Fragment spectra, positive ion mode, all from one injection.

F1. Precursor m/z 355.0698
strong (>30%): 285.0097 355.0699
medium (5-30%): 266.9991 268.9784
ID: Reads as siloxane background ion. Estimated probability 0.95. Retention time: 2974 s.

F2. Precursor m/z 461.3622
strong (>30%): 149.0232 [C8H5O3+]
medium (5-30%): 184.0727
weak (<5%): 387.1677
ID: Likely formula C29H48O4 ([M+H]+, ion C29H49O4+). Likely class: Benzene and substituted derivatives. Estimated probability 0.91. Retention time: 2985 s.
Possible structures for C29H48O4 [M+H]+ (probability): 0.16 1-O-decyl 2-O-undecyl benzene-1,2-dicarboxylate, CCCCCCCCCCCOC(=O)c1ccccc1C(=O)OCCCCCCCCCC; 0.10 2-henicosoxycarbonylbenzoic acid, CCCCCCCCCCCCCCCCCCCCCOC(=O)c1ccccc1C(=O)O; 0.03 2-O-heptan-2-yl 1-O-tetradecyl benzene-1,2-dicarboxylate, CCCCCCCCCCCCCCOC(=O)c1ccccc1C(=O)OC(C)CCCCC; 0.71 none of these

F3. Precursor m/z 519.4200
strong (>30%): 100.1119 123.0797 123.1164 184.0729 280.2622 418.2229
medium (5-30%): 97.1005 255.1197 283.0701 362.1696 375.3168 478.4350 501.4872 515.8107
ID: Fragments with one fitting formula: 123.1164 C9H15+, 100.1119 C6H14N+, 97.1005 C7H13+. Retention time: 2993 s.

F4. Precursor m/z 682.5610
strong (>30%): 264.2136 502.4760 [C34H62O2+•]
medium (5-30%): 504.5135 [C34H66NO+] 520.5219
weak (<5%): 490.4669
ID: Tentatively the lipid HexCer 34:1;O2 (C40H77NO8, [M+H-H2O]+). Estimated probability 0.60. Retention time: 3046 s.

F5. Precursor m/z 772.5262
strong (>30%): 388.2248 [C19H35NO5P+]
medium (5-30%): 385.2840 388.8862 754.5192 [C45H73NO6P+ (loss of H2O)]
weak (<5%): 631.5305
ID: Composition C45H75NO7P+; not identified further. This scan alone may not settle the call. Estimated probability 0.97. Retention time: 3054 s.

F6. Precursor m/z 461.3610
strong (>30%): 149.0231 [C8H5O3+]
ID: [M+H]+ of C29H48O4; a weak lead is 1-O-decyl 2-O-undecyl benzene-1,2-dicarboxylate, CCCCCCCCCCCOC(=O)c1ccccc1C(=O)OCCCCCCCCCC or something close to it. Estimated probability 0.51. Retention time: 3064 s.
Possible structures for C29H48O4 [M+H]+ (probability): 0.33 1-O-decyl 2-O-undecyl benzene-1,2-dicarboxylate, CCCCCCCCCCCOC(=O)c1ccccc1C(=O)OCCCCCCCCCC; 0.08 1-O-decyl 2-O-(9-methyldecyl) benzene-1,2-dicarboxylate, CCCCCCCCCCOC(=O)c1ccccc1C(=O)OCCCCCCCCC(C)C; 0.05 2-O-(8-methylnonyl) 1-O-undecyl benzene-1,2-dicarboxylate, CCCCCCCCCCCOC(=O)c1ccccc1C(=O)OCCCCCCCC(C)C; 0.54 none of these

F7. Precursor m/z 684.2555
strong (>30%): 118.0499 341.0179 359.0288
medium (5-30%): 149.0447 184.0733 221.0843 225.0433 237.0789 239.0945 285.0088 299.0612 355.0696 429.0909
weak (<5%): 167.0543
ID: Reads as siloxane background ion. Estimated probability 0.95. Retention time: 3080 s.

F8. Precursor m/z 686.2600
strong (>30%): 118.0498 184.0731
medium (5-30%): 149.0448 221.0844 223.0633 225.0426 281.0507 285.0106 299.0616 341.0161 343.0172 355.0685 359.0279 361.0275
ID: Fragments with one fitting formula: 118.0498 C4H8NO3+. Tentative formulas, best first: C26H44N3O18+, score 0.45. Retention time: 3083 s.

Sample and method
Organism or sample type: Mus musculus
Acquired on: LTQ Orbitrap Velos
Run details: time: 2 days; material: lung; method: lipidomics LC-MS/MS positive mode, LTQ Orbitrap Velos
Title: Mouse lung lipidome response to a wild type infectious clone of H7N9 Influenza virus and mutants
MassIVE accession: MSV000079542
